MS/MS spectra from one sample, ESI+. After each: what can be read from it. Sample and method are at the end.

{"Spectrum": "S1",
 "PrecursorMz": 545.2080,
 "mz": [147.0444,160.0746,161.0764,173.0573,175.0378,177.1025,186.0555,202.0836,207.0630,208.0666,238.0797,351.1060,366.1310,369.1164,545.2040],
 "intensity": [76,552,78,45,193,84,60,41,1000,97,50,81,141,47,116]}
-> Likely formula C27H32N2O10 ([M+H]+, ion C27H33N2O10+). Elutes at 2.8 min.

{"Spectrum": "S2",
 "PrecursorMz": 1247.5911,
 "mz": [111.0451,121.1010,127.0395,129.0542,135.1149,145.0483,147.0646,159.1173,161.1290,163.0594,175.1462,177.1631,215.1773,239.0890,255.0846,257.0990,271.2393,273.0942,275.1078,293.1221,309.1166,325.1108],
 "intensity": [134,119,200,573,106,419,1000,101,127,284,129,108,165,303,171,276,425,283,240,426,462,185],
 "assignment": ["C6H7O2+","C9H13+","C6H7O3+","C6H9O3+","","C6H9O4+","C6H11O4+","C12H15+","","C6H11O5+","","C13H21+","","","C12H15O6+","","","","C19H15O2+","C12H21O8+","C12H21O9+","C12H21O10+"]}
-> Tentatively C=CC(C)(CCC=C(C)CCC=C(C)CCC=C(C)COC1OC(COC2OC(C)C(O)C(O)C2O)C(OC2OC(C)C(OC3OC(CO)C(O)C(O)C3O)C(O)C2O)C(O)C1O)OC1OC(CO)C(O)C(O)C1OC1OC(CO)C(O)C(O)C1O or a related isomer (C56H94O30, [M+H]+). Class: Prenol lipids. Elutes at 3.6 min.
Candidates for C56H94O30 [M+H]+, with the chance of each: 0.30 C=CC(C)(CCC=C(C)CCC=C(C)CCC=C(C)COC1OC(COC2OC(C)C(O)C(O)C2O)C(O)C(OC2OC(C)C(O)C(O)C2O)C1OC1OC(CO)C(O)C(O)C1O)OC1OC(CO)C(O)C(O)C1OC1OC(CO)C(O)C(O)C1O; 0.23 C=CC(C)(CCC=C(C)CCC=C(C)CCC=C(C)COC1OC(COC2OC(C)C(O)C(O)C2O)C(OC2OC(C)C(OC3OC(CO)C(O)C(O)C3O)C(O)C2O)C(O)C1O)OC1OC(CO)C(O)C(O)C1OC1OC(CO)C(O)C(O)C1O; 0.06 C=CC(C)(CCC=C(C)CCC=C(C)CCC=C(C)COC1OC(COC2OC(C)C(O)C(O)C2O)C(OC2OC(C)C(O)C(O)C2O)C(O)C1O)OC1OC(CO)C(OC2OC(CO)C(O)C(O)C2O)C(O)C1OC1OC(CO)C(O)C(O)C1O; 0.41 not listed

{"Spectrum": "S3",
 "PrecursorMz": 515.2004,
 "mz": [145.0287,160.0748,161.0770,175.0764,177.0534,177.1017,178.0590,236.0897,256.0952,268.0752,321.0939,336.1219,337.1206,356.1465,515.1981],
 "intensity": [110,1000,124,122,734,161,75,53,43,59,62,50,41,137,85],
 "assignment": ["C9H5O2+","C10H10NO+","","C11H11O2+","C10H9O3+","C10H13N2O+","","","C15H14NO3+","C19H10NO+","C11H17N2O9+","C20H18NO4+","","","C26H31N2O9+ (precursor)"]}
-> Likely formula C26H30N2O9 ([M+H]+, ion C26H31N2O9+). Class: Organooxygen compounds. Elutes at 2.8 min.
Candidates for C26H30N2O9 [M+H]+, with the chance of each: 0.28 N-[2-[5-(beta-d-glucosyloxy)-1h-indol-3-yl]ethyl]ferulamid, COc1cc(C=CC(=O)NCCc2c[nH]c3ccc(OC4OC(CO)C(O)C(O)C4O)cc23)ccc1O; 0.12 COc1cc(C=CC(=O)NCCc2c[nH]c3ccc(O)cc23)ccc1OC1OC(CO)C(O)C(O)C1O (in silico); 0.60 not listed

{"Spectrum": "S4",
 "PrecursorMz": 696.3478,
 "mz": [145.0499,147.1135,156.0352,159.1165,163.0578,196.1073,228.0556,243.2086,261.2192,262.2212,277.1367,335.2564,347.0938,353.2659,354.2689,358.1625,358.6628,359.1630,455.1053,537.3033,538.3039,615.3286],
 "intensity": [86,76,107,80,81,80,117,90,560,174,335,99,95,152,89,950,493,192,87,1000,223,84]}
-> Fragments with one fitting formula: 159.1165 C12H15+. Elutes at 5.2 min.

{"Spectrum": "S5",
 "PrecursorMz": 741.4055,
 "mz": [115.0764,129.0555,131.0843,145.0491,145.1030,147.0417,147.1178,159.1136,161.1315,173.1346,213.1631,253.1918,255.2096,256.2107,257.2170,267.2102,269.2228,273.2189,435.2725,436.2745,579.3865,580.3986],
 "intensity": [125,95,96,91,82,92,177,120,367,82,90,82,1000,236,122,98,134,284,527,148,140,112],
 "assignment": ["C6H11O2+","C6H9O3+","C10H11+","C6H9O4+","","","C11H15+","","C12H17+","","C16H21+","","C19H27+","","","C20H27+","","C19H29O+","C25H39O6+","","C33H55O8+",""]}
-> Ion formula probably C38H61O14+. Elutes at 3.4 min.

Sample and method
Species: Capsicum annuum
Instrument: maXis
Material: fruit
Method: maXis QTOF, C18, positive mode
Project: 3D Nightshade MaXis
